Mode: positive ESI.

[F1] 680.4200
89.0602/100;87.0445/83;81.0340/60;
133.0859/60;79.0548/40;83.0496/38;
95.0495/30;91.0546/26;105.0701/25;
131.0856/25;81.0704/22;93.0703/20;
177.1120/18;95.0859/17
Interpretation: Fragments with one fitting formula: 89.0602 C4H9O2+, 87.0445 C4H7O2+, 83.0496 C5H7O+, 81.0340 C5H5O+, 79.0548 C6H7+. Possible markers: 89.0602 (polyethylene glycol unit). Tentative formulas, best first: C33H62NO13+ 0.15. It comes off at 2.9 min.

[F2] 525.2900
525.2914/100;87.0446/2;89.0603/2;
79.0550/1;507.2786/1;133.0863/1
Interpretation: Mass differences fit H2O to 507.2786. Tentatively undecaethylene glycol, OCCOCCOCCOCCOCCOCCOCCOCCOCCOCCOCCO (C22H46O12, [M+Na]+). It comes off at 2.5 min.
Ranked candidates for C22H46O12 [M+Na]+: 65% undecaethylene glycol, OCCOCCOCCOCCOCCOCCOCCOCCOCCOCCOCCO; 35% not listed

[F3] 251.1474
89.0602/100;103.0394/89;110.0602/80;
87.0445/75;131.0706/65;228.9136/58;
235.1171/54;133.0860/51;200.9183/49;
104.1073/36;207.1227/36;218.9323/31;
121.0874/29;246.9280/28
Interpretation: Likely formula C11H22O6 ([M+H]+, ion C11H23O6+). It comes off at 1.5 min.

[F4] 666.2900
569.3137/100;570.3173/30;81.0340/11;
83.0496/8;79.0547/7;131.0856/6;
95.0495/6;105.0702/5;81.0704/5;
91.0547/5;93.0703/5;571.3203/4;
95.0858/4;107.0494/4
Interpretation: Fragments with one fitting formula: 131.0856 C10H11+, 105.0702 C8H9+, 83.0496 C5H7O+, 81.0340 C5H5O+, 79.0547 C6H7+. It comes off at 2.3 min.

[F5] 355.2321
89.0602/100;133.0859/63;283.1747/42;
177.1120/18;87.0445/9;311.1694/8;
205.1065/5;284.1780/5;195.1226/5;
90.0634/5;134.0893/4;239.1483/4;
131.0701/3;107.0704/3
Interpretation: Ion formula probably C16H35O8+. The call may need more than this one scan. It comes off at 2.3 min.
Ranked candidates for C16H34O8 [M+H]+: 11% CCC(CO)(COCCOCCO)COCCOCCOCCO (in silico); 89% not listed

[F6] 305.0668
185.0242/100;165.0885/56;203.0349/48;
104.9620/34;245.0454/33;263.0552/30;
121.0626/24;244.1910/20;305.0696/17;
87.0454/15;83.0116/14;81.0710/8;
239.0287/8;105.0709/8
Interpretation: Mass differences fit C2H4O2 to 245.0454. Fragments with one fitting formula: 105.0709 C8H9+, 81.0710 C6H9+. Tentative formulas, best first: C10H18NaO7S+ 0.25. It comes off at 2.0 min.

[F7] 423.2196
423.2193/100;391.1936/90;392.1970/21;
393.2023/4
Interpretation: Mass differences fit CH4O to 391.1936. Likely formula C17H36O10 ([M+Na]+, ion C17H36NaO10+). Another ion of the same compound would help confirm this. It comes off at 2.0 min.

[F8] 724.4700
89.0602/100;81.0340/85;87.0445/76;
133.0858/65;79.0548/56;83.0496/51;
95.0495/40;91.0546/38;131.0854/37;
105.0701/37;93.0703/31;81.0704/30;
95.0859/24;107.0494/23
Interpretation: Ion formula probably C32H70NO16+. It comes off at 2.9 min.
Ranked candidates for C32H66O16 [M+NH4]+: 8% OCCOCCOCCOCCOCCOCCOCCOCCCCOCCOCCOCCOCCOCCOCCOCCO (in silico); 7% CCOCCOCCOCCOCCOCCOCCOCCOCCOCCOCCOCCOCCOCCOCCOCCO; 85% not listed

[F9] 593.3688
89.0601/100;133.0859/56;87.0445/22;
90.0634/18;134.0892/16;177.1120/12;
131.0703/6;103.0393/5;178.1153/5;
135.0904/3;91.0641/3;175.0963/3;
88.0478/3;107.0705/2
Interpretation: Fragments with one fitting formula: 103.0393 C4H7O3+, 89.0601 C4H9O2+, 87.0445 C4H7O2+. Possible markers: 89.0601 (polyethylene glycol unit). Tentative formulas, best first: C33H53O9+ 0.14. It comes off at 2.5 min.

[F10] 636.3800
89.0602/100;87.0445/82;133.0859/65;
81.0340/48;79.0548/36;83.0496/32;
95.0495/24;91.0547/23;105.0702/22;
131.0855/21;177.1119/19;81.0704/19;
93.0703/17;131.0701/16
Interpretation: Likely formula C27H54O15 ([M+NH4]+, ion C27H58NO15+). Likely class: Carboxylic acids and derivatives. A better scan would help confirm this. It comes off at 2.8 min.
Ranked candidates for C27H54O15 [M+NH4]+: 15% O=C(O)CCOCCOCCOCCOCCOCCOCCOCCOCCOCCOCCOCCOCCO; 11% COC(=O)COCCOCCOCCOCCOCCOCCOCCOCCOCCOCCOCCOCCO; 4% O=COCCOCCOCCOCCOCCOCCOCCOCCOCCOCCOCCOCCOCCO (in silico); 70% not listed

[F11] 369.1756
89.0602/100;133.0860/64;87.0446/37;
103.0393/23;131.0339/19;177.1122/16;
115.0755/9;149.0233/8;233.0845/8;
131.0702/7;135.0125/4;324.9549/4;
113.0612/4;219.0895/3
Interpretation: Likely formula C15H28O10 ([M+H]+, ion C15H29O10+). It comes off at 2.2 min.
Ranked candidates for C15H28O10 [M+H]+: 20% bis[2-[2-(2-hydroxyethoxy)ethoxy]ethyl] propanedioate, O=C(CC(=O)OCCOCCOCCO)OCCOCCOCCO; 80% not listed

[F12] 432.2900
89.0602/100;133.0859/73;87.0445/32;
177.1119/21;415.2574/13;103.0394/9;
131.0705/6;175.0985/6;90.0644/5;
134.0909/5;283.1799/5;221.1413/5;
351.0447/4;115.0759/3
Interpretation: Fragments with one fitting formula: 103.0394 C4H7O3+, 89.0602 C4H9O2+, 87.0445 C4H7O2+. Possible markers: 89.0602 (polyethylene glycol unit). It comes off at 1.9 min.

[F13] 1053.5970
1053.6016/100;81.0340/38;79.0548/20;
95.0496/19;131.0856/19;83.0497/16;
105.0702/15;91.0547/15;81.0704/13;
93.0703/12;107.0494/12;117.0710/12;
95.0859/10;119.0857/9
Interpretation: Ion formula probably C46H94NaO24+. Another ion of the same compound would help confirm this. It comes off at 3.0 min.

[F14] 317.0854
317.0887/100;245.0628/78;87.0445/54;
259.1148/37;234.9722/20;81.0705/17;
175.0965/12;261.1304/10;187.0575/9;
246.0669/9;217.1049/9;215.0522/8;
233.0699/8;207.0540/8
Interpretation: Fragments with one fitting formula: 87.0445 C4H7O2+, 81.0705 C6H9+. It comes off at 1.7 min.

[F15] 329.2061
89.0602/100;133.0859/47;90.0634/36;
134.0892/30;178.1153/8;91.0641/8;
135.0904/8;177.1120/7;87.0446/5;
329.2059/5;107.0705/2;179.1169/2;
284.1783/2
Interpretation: Fragments with one fitting formula: 89.0602 C4H9O2+, 87.0446 C4H7O2+. Possible markers: 89.0602 (polyethylene glycol unit). It comes off at 1.8 min.

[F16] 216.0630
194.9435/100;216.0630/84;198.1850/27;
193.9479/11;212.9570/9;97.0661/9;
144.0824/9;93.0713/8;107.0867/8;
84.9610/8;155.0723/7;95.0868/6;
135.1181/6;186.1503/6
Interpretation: The ion is C10H11NNaO3+. Another ion of the same compound would help confirm this. It comes off at 1.9 min.

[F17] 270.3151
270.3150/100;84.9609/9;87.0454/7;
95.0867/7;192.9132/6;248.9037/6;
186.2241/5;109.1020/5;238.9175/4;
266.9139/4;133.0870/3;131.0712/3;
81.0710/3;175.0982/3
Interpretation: Ion formula probably C18H40N+. A better scan would help confirm this. It comes off at 1.4 min.

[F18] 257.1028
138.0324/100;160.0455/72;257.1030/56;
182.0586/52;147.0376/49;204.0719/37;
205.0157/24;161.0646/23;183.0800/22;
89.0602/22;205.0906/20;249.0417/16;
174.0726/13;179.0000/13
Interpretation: Fragments with one fitting formula: 89.0602 C4H9O2+. Possible markers: 89.0602 (polyethylene glycol unit). It comes off at 2.2 min.

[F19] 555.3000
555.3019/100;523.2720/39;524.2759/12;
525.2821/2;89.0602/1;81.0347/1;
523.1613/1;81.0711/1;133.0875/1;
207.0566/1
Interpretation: Likely formula C23H48O13 ([M+Na]+, ion C23H48NaO13+). Another ion of the same compound would help confirm this. It comes off at 2.4 min.

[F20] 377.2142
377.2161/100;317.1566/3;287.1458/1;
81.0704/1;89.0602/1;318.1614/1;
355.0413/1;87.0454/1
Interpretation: Likely formula C16H34O8 ([M+Na]+, ion C16H34NaO8+). Likely class: Organooxygen compounds. Another ion of the same compound would help confirm this. It comes off at 2.3 min.

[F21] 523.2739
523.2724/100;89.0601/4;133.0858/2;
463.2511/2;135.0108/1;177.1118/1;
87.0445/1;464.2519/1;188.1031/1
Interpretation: Ion formula probably C22H44NaO12+. Another ion of the same compound would help confirm this. It comes off at 2.6 min.

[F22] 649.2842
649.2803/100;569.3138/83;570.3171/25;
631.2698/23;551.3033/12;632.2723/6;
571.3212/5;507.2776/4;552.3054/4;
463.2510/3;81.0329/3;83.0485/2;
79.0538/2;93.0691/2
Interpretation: Ion formula probably C24H51NaO16P+. It comes off at 2.1 min.
Ranked candidates for C24H51O16P [M+Na]+: 21% O=P(O)(O)OCCOCCOCCOCCOCCOCCOCCOCCOCCOCCOCCOCCO (in silico); 79% not listed

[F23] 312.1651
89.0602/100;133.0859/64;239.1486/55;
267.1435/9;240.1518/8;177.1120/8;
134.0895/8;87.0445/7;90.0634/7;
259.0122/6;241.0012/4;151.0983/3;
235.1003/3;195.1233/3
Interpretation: Fragments with one fitting formula: 89.0602 C4H9O2+, 87.0445 C4H7O2+. Possible markers: 89.0602 (polyethylene glycol unit). Tentative formulas, best first: C12H26NO8+ 0.70. The first would be C12H22O8 as [M+NH4]+. It comes off at 2.2 min.

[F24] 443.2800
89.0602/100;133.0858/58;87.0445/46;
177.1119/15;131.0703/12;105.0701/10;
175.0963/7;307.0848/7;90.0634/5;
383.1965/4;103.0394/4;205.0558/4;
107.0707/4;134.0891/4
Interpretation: Fragments with one fitting formula: 105.0701 C8H9+, 89.0602 C4H9O2+, 87.0445 C4H7O2+. Possible markers: 89.0602 (polyethylene glycol unit). It comes off at 2.5 min.

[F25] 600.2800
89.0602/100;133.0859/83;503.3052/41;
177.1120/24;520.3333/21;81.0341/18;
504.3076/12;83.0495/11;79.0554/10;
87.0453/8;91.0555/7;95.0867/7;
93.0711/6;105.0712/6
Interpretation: Fragments with one fitting formula: 95.0867 C7H11+, 93.0711 C7H9+, 89.0602 C4H9O2+, 81.0341 C5H5O+, 79.0554 C6H7+. Possible markers: 89.0602 (polyethylene glycol unit). It comes off at 2.2 min.

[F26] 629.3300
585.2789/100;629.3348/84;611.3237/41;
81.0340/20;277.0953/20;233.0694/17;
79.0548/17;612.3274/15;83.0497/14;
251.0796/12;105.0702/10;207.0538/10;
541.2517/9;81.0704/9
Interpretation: Mass differences fit H2O to 611.3237. Fragments with one fitting formula: 105.0702 C8H9+, 83.0497 C5H7O+, 81.0704 C6H9+, 81.0340 C5H5O+, 79.0548 C6H7+. It comes off at 2.4 min.

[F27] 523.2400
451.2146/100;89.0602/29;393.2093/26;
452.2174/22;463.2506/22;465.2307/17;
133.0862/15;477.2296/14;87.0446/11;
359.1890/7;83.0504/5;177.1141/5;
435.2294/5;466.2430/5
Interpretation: Fragments with one fitting formula: 89.0602 C4H9O2+, 87.0446 C4H7O2+, 83.0504 C5H7O+. Possible markers: 89.0602 (polyethylene glycol unit). It comes off at 2.6 min.

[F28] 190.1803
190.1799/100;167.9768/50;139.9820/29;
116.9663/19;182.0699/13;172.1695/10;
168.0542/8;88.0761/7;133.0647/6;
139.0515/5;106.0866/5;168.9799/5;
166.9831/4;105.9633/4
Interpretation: Mass differences fit H2O to 172.1695. Ion formula probably C10H24NO2+. It comes off at 1.7 min.

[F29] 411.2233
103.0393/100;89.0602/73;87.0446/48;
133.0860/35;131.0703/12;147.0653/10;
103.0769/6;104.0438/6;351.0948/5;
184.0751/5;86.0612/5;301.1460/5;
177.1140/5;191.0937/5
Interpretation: Likely formula C18H34O10 ([M+H]+, ion C18H35O10+). It comes off at 2.1 min.
Ranked candidates for C18H34O10 [M+H]+: 15% O=C1COCCOCCOCCOCCOCCOCCOCCOCCO1 (in silico); 85% not listed

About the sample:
Source: Homo sapiens
Acquired on: Q Exactive
Preparation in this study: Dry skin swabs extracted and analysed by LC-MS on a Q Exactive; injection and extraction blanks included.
Sample metadata: clinical group: pre rupture; time: 4 days since placement; material: skin swab, left hip (dry swab)
Dataset: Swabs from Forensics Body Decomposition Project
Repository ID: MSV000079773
